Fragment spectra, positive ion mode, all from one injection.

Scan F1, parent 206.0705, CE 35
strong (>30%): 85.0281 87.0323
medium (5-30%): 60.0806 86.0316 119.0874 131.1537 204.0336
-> Fragments with one fitting formula: 85.0281 C4H5O2+, 60.0806 C3H10N+. Commonly read as 85.0281 (the acylcarnitine marker), though other structures fit. The spectrum may be mixed. Retention 7.2 min.

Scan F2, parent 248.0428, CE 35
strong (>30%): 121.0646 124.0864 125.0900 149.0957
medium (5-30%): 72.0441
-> Fragments with one fitting formula: 124.0864 C6H10N3+, 72.0441 C3H6NO+. Retention 6.9 min.

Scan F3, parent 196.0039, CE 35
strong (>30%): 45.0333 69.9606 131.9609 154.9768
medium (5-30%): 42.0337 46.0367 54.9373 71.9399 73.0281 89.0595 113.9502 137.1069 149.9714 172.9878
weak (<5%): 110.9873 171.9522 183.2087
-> Reads as inorganic or metal-containing ion. (p = 0.80). Retention 7.1 min.

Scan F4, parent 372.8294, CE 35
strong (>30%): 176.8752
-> Reads as inorganic or metal-containing ion. (p = 0.65). Retention 7.0 min.

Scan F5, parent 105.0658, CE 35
strong (>30%): 43.0177 [C2H3O+ (loss of CH6N2O)] 45.0333 [C2H5O+ (loss of CH4N2O)] 45.0445 60.0805 61.0281 [C2H5O2+ (loss of CH4N2)] 87.0550 [C3H7N2O+ (loss of H2O)]
medium (5-30%): 44.0455 44.0494 [C2H6N+ (loss of CH3NO2)] 58.0649 60.0442 [C2H6NO+ (loss of CH3NO)] 61.0838 62.0087 87.0524 95.0488 105.0655 [C3H9N2O2+ (precursor)]
-> Best ion formula, uncertain: C3H9N2O2+. This spectrum alone may not be enough to confirm it. (p = 0.84). Retention 6.4 min.
Structure candidates for C3H8N2O2 [M+H]+, most likely first: 3-hydrazinylpropanoic acid, NNCCC(=O)O: 5% | CN=NC(C)(O)O (in silico): 5% | not listed: 90%

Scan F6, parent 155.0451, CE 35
strong (>30%): 56.0492 [C3H6N+ (loss of C3HNO3)] 59.0601 68.0492 [C4H6N+ (loss of C2HNO3)] 84.0441 [C4H6NO+ (loss of C2HNO2)]
medium (5-30%): 41.0384 [C3H5+] 42.0337 [C2H4N+] 57.9892 63.9360 67.0539 [C5H7+ (loss of CN2O3)] 71.8957 82.0285 [C4H4NO+ (loss of C2H3NO2)] 112.0390 [C5H6NO2+ (loss of HNCO)] 155.0445 [C6H7N2O3+ (precursor)]
-> Ion formula C6H7N2O3+; adduct and structure open. (p = 0.95). Retention 6.4 min.

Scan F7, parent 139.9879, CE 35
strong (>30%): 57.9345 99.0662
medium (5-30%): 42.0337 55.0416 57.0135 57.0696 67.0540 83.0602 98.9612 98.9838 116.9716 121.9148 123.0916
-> Reads as inorganic or metal-containing ion. (p = 0.80) The spectrum may be mixed. Retention 6.3 min.

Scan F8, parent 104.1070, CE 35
strong (>30%): 43.0289 44.0493 [C2H6N+ (loss of C3H8O)] 45.0333 [C2H5O+ (loss of C3H9N)] 60.0805 [C3H10N+ (loss of C2H4O)] 62.0598 [C2H8NO+ (loss of C3H6)] 104.1066 [C5H14NO+ (precursor)]
medium (5-30%): 42.0336 [C2H4N+ (loss of C3H10O)] 45.0571 51.0227 58.0648 [C3H8N+ (loss of C2H6O)] 69.0444 77.0382 78.0416 87.0550 95.0488 96.0521
weak (<5%): 49.0610 52.0262 54.8933 56.0493 59.0727 60.0554 67.9289 98.1101
-> Tentatively Choline, C[N+](C)(C)CCO (C5H14NO, [M]+). Likely class: Organonitrogen compounds. (p = 0.67) The spectrum may be mixed. Retention 6.5 min.
Structure candidates for C5H14NO [M]+, most likely first: Choline, C[N+](C)(C)CCO: 67% | not listed: 33%

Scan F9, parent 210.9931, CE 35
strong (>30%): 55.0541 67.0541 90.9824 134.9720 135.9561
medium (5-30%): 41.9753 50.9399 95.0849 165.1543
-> Reads as inorganic or metal-containing ion. (p = 0.65). Retention 6.9 min.

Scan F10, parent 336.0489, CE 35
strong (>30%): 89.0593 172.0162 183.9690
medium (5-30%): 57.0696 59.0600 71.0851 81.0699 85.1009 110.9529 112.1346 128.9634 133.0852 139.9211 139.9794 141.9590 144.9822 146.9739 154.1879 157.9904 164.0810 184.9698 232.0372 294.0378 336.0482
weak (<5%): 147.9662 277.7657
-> Fragments with one fitting formula: 164.0810 C8H10N3O+, 133.0852 C6H13O3+, 89.0593 C4H9O2+, 85.1009 C6H13+, 81.0699 C6H9+, 71.0851 C5H11+, 59.0600 C2H7N2+, 57.0696 C4H9+. Commonly read as 89.0593 (polyethylene glycol unit), though other structures fit. Retention 6.6 min.

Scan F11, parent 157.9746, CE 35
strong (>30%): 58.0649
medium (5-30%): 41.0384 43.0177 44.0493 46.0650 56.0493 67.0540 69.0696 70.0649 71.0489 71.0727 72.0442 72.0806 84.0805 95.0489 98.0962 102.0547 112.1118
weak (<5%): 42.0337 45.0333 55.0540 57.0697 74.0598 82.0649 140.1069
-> No confident match or formula. The spectrum may be mixed. Retention 6.5 min.

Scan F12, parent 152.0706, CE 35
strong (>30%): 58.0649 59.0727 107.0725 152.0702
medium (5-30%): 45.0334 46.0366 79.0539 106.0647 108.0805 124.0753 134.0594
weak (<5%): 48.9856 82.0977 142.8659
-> Ion formula C8H10NO2+; adduct and structure open. Retention 6.5 min.

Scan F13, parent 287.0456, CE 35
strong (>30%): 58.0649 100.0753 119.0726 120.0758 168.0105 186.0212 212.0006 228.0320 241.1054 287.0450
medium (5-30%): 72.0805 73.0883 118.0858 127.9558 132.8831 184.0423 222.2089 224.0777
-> Fragments with one fitting formula: 100.0753 C5H10NO+, 72.0805 C4H10N+, 58.0649 C3H8N+. Retention 6.8 min.

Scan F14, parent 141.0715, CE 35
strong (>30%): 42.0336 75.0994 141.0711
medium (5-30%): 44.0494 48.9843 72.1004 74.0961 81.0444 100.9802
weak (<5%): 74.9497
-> Unassigned. Retention 6.8 min.

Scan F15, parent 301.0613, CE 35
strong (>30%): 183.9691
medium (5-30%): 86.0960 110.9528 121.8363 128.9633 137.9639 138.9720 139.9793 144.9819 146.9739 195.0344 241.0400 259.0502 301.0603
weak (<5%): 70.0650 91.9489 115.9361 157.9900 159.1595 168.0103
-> Reads as inorganic or metal-containing ion. (p = 0.65). Retention 6.8 min.

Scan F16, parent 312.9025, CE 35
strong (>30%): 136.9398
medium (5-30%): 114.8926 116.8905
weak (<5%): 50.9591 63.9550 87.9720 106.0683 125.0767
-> Reads as inorganic or metal-containing ion. (p = 0.65). Retention 7.0 min.

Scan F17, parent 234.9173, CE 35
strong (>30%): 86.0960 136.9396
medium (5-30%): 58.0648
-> Neutral losses: H3PO4 to 136.9396. Retention 7.0 min.

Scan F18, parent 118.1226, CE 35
strong (>30%): 58.0649 [C3H8N+ (loss of C3H8O)] 59.0727
medium (5-30%): 72.0805 [C4H10N+ (loss of C2H6O)] 86.0961 [C5H12N+ (loss of CH4O)]
-> Ion C6H16NO+, likely [M+H]+ of C6H15NO; structure open. (p = 0.79) The spectrum may be mixed. Retention 6.9 min.
Structure candidates for C6H16NO [M]+, most likely first: 2-methylcholine, CC(O)C[N+](C)(C)C: 12% | 3-hydroxypropyl(trimethyl)azanium, C[N+](C)(C)CCCO: 4% | not listed: 84%

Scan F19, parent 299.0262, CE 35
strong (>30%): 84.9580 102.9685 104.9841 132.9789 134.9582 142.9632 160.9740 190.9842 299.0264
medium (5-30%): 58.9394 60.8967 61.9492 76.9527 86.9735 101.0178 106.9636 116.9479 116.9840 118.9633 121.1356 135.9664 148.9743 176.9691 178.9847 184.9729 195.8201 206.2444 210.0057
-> Reads as inorganic or metal-containing ion. (p = 0.65). Retention 7.2 min.

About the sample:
Species: Homo sapiens
Mass spectrometer: Thermo Orbitrap Fusion Lumos Tribrid
Time: day 28 after CAR T infusion
Treatment: CD19 CAR T cell therapy
Method: HILIC positive
Material: bone marrow serum
Clinical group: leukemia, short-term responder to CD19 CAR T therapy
Sample metadata: outcome: Short term responders
Project: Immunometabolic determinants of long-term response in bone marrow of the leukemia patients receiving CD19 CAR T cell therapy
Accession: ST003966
